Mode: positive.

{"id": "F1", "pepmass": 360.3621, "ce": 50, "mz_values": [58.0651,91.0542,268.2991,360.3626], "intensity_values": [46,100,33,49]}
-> [M]+ of C25H46N; a weak lead is Cetalkonium, CCCCCCCCCCCCCCCC[N+](C)(C)Cc1ccccc1 or something close to it. Class: Benzene and substituted derivatives. Confidence 0.56. tR 262 s.
Candidates for C25H46N [M]+, with the chance of each: 0.56 Cetalkonium, CCCCCCCCCCCCCCCC[N+](C)(C)Cc1ccccc1 | 0.44 not listed
Assigned peaks: 360.3626: C25H46N+ (precursor) | 268.2991: C18H38N+ loss of C7H8 | 91.0542: C7H7+ | 58.0651: C3H8N+

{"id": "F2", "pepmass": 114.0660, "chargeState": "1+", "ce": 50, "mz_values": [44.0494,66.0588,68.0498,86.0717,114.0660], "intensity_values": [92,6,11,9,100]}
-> Likely Creatinine, CN1CC(=O)NC1=N (C4H7N3O, [M+H]+). Confidence 0.85. tR 263 s.
Candidates for C4H7N3O [M+H]+, with the chance of each: 0.85 Creatinine, CN1CC(=O)NC1=N | 0.15 not listed
Assigned peaks: 114.0660: C4H8N3O+ (precursor) | 86.0717: C3H8N3+ loss of CO | 44.0494: C2H6N+ loss of C2H2N2O

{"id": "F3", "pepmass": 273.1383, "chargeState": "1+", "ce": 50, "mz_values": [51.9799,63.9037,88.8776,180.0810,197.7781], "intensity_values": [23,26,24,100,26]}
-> The ion is C19H17N2+. A better scan would help confirm this. Confidence 0.94. tR 263 s.
Candidates for C19H16N2 [M+H]+, with the chance of each: 0.29 N,N'-diphenylbenzenecarboximidamide, c1ccc(N=C(Nc2ccccc2)c2ccccc2)cc1 | 0.04 N-(benzhydrylideneamino)aniline, c1ccc(NN=C(c2ccccc2)c2ccccc2)cc1 | 0.03 1,3-diphenyl-2H-benzimidazole, c1ccc(N2CN(c3ccccc3)c3ccccc32)cc1 | 0.64 not listed
Assigned peaks: 180.0810: C13H10N+ loss of C6H7N

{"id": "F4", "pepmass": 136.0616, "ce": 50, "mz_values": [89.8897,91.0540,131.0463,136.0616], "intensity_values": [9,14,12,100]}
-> Ion formula probably C5H6N5+. tR 263 s.

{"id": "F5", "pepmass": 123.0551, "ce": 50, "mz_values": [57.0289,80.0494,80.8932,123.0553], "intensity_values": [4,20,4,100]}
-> Likely formula C6H6N2O ([M+H]+, ion C6H7N2O+). Confidence 0.84. tR 264 s.
Candidates for C6H6N2O [M+H]+, with the chance of each: 0.43 Nicotinamide, NC(=O)c1cccnc1 | 0.12 Isonicotinamide, NC(=O)c1ccncc1 | 0.05 4H-pyrrolo[1,2-e][1,2,5]oxadiazine, C1=NOc2cccn2C1 | 0.40 not listed
Assigned peaks: 123.0553: C6H7N2O+ (precursor) | 80.0494: C5H6N+ loss of HNCO

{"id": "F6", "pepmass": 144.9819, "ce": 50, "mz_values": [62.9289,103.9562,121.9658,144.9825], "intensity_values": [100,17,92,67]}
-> Likely inorganic or metal-containing ion. Confidence 0.80. tR 264 s.

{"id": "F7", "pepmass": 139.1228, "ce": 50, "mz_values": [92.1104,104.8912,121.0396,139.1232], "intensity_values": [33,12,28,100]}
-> The ion is C8H15N2+. A better scan would help confirm this. tR 264 s.

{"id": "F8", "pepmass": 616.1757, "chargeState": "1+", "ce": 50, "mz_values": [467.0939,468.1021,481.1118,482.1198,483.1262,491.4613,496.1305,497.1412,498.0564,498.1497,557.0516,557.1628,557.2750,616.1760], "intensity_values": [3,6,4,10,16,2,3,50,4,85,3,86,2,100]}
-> Tentative formulas, best first: C28H30N3O13+ (score 0.08, explains 78%). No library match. tR 265 s.

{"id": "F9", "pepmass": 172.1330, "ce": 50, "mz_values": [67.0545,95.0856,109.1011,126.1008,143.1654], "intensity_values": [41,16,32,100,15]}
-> The ion is C9H18NO2+. Some main peaks are unassigned, so the spectrum may be mixed. tR 265 s.

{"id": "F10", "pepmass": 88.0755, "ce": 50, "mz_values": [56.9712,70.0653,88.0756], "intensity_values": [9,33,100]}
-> Likely formula C4H9NO ([M+H]+, ion C4H10NO+). A better scan would help confirm this. Confidence 0.80. tR 265 s.
Candidates for C4H9NO [M+H]+, with the chance of each: 0.29 2-(1-Aziridinyl)ethanol, OCCN1CC1 | 0.71 not listed
Assigned peaks: 88.0756: C4H10NO+ (precursor) | 70.0653: C4H8N+ loss of H2O

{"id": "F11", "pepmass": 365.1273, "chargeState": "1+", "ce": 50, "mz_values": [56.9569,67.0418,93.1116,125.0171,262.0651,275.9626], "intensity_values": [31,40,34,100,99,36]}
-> Likely formula C16H20N4O4S ([M+H]+, ion C16H21N4O4S+). A better scan would help confirm this. Confidence 0.82. tR 265 s.
Candidates for C16H20N4O4S [M+H]+, with the chance of each: 0.22 Hydroxytorasemide, CC(C)NC(=O)NS(=O)(=O)c1cnccc1Nc1cccc(CO)c1 | 0.15 4'-hydroxy torasemide, Cc1cc(Nc2ccncc2S(=O)(=O)NC(=O)NC(C)C)ccc1O | 0.63 not listed
Assigned peaks: 262.0651: C12H12N3O2S+ | 125.0171: C5H5N2S+

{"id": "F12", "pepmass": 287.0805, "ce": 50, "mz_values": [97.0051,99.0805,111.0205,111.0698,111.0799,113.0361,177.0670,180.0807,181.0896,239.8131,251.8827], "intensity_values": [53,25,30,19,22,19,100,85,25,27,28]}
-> Ion formula probably C9H21O6P2+. Confidence 0.70. tR 265 s.
Candidates for C9H20O6P2 [M+H]+, with the chance of each: 0.36 CCC1(COP(C)(=O)OC)COP(C)(=O)OC1 | 0.64 not listed
Assigned peaks: 177.0670: C7H14O3P+ | 113.0361: C2H10O3P+ | 111.0799: C7H11O+ | 111.0205: C2H8O3P+ | 99.0805: C6H11O+ | 97.0051: CH6O3P+

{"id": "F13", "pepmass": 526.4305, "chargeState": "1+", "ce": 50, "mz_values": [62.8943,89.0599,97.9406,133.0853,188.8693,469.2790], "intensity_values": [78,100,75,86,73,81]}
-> Ion formula probably C27H60NO8+. Some main peaks are unassigned, so the spectrum may be mixed. tR 265 s.

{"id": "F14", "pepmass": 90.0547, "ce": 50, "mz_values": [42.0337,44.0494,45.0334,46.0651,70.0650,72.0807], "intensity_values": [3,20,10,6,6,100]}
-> Likely formula C3H7NO2 ([M+H]+, ion C3H8NO2+). The spectrum may be mixed. tR 266 s.

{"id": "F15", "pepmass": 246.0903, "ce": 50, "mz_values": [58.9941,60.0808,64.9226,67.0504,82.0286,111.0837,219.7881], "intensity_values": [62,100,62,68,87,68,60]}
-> The ion is C9H16N3O3S+. A better scan would help confirm this. tR 266 s.

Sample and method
Organism or sample type: Homo sapiens (uninfected)
Mass spectrometer: Thermo Orbitrap Exploris 240
This injection: health: uninfected; material: red blood cells; dose: 41 µM; time: 12 h; chromatography: HILIC; Atlantis Premier BEH Z-HILIC (100 x 2.1mm, 1.7um)
Dataset: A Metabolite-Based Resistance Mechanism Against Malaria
